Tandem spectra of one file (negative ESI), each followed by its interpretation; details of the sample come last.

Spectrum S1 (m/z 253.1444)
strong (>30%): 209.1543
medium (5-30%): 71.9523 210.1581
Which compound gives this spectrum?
Likely formula C14H22O4 ([M-H]-, ion C14H21O4-). The spectrum may be mixed. It comes off at 1.2 min. CE 30.
Candidates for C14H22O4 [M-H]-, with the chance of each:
C=C1C(=O)OC(CCCCCCCC)C1C(=O)O 0.26
4-methyl-2-octyl-5-oxo-2H-furan-3-carboxylic acid, CCCCCCCCC1OC(=O)C(C)=C1C(=O)O 0.04
none of these 0.70
Annotated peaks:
209.1543 C13H21O2- (loss of CO2)

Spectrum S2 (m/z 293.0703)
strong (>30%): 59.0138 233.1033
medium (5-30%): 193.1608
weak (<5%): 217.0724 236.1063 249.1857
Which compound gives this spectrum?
Ranked ion formulas (unconfirmed): C11H17O7S- (71% of fragment height). The spectrum may be mixed. It comes off at 1.2 min. CE 30.

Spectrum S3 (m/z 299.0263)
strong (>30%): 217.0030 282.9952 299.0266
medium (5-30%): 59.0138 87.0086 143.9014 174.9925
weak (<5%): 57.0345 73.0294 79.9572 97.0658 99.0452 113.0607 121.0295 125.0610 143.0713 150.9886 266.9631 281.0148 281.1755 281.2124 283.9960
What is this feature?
No confident match or formula. The spectrum may be mixed. It comes off at 1.2 min. CE 30.

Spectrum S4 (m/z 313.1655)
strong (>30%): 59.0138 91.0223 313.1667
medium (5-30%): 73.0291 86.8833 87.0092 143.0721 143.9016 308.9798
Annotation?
Composition C16H25O6-; not identified further. This scan alone may not settle the call. The spectrum may be mixed. It comes off at 1.2 min. CE 30.
Annotated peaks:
59.0138 C2H3O2-
73.0291 C3H5O2-
87.0092 C3H3O3-
143.0721 C7H11O3- (loss of C9H14O3)
313.1667 C16H25O6- (precursor)

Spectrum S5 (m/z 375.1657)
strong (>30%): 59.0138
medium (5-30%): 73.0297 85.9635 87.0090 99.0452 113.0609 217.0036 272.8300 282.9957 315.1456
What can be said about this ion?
Ion formula probably C17H27O9-. The spectrum may be mixed. It comes off at 1.2 min. CE 30.
Annotated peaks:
59.0138 C2H3O2-
73.0297 C3H5O2-
87.0090 C3H3O3-
99.0452 C5H7O2-
113.0609 C6H9O2-
315.1456 C15H23O7- (loss of C2H4O2)

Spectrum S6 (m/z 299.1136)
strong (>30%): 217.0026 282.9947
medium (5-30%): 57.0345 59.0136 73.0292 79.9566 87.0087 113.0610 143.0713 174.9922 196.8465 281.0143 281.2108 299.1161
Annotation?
No annotation. The spectrum may be mixed. It comes off at 1.2 min. CE 30.

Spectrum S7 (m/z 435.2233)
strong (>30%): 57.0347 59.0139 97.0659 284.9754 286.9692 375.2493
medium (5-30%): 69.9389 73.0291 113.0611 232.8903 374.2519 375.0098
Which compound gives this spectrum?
Composition C20H35O10-; not identified further. This ion alone may not settle the call. Much of the strong signal is not assigned to this ion. The spectrum may be mixed. It comes off at 1.2 min. CE 30.

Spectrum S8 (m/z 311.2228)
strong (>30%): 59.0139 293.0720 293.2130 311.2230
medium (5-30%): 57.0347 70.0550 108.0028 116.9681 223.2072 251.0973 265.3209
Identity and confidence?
Ion formula probably C18H31O4-. This scan alone may not settle the call. The spectrum may be mixed. It comes off at 1.2 min. CE 30.
Candidates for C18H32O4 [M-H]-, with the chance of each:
Seimatopolide B, CCCCCCCCCC1CCC(O)C=CC(O)CC(=O)O1 0.13
none of these 0.87
Annotated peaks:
57.0347 C3H5O-
59.0139 C2H3O2-
223.2072 C15H27O- (loss of C3H4O3)
293.2130 C18H29O3- (loss of H2O)
311.2230 C18H31O4- (precursor)

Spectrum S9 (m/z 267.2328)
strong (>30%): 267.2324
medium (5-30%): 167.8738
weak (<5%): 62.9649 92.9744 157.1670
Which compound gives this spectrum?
Composition C17H31O2-; not identified further. This scan alone may not settle the call. The spectrum may be mixed. It comes off at 1.2 min. CE 30.

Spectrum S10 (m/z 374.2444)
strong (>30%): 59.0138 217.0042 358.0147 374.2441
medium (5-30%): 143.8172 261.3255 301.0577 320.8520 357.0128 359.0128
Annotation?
Ion formula probably C21H32N3O3-. This ion alone may not settle the call. Much of the strong signal is not assigned to this ion. The spectrum may be mixed. It comes off at 1.2 min. CE 30.

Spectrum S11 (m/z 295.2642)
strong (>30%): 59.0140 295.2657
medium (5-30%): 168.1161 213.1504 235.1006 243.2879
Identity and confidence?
Ion formula probably C19H35O2-. This scan alone may not settle the call. The spectrum may be mixed. It comes off at 1.2 min. CE 30.

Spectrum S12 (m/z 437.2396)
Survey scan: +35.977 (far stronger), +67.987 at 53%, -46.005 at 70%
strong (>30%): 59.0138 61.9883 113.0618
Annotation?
Ion formula probably C20H37O10-. This ion alone may not settle the call. It comes off at 1.2 min. CE 30.
Annotated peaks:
59.0138 C2H3O2-
113.0618 C6H9O2-

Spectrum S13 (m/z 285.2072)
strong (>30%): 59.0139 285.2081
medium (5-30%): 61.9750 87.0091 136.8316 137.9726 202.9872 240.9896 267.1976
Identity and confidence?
Composition C16H29O4-; not identified further. This scan alone may not settle the call. The spectrum may be mixed. It comes off at 1.2 min. CE 30.
Annotated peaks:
59.0139 C2H3O2-
87.0091 C3H3O3- (loss of C13H26O)
267.1976 C16H27O3- (loss of H2O)
285.2081 C16H29O4- (precursor)

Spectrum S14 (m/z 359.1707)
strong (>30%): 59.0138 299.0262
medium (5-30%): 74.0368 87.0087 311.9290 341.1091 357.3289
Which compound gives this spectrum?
Ion formula probably C17H27O8-. This scan alone may not settle the call. The spectrum may be mixed. It comes off at 1.2 min. CE 30.
Annotated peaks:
59.0138 C2H3O2-
87.0087 C3H3O3-

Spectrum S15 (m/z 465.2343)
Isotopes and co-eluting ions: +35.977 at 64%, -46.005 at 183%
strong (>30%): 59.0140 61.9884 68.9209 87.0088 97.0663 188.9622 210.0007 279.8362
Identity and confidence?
Ion formula probably C21H37O11-. This ion alone may not settle the call. It comes off at 1.2 min. CE 30.

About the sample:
Source: Caenorhabditis elegans
Acquired on: Thermo Orbitrap ID-X Tribrid
This injection: medium: NGM plates with OP50, 51 mM NaCl; material: whole worms (day 1 adults); genotype: osm-8(dr170) mutant; time: day 1 adult; method: negative mode lipidomics, C18; sample source: C.Elegans tissue
Study: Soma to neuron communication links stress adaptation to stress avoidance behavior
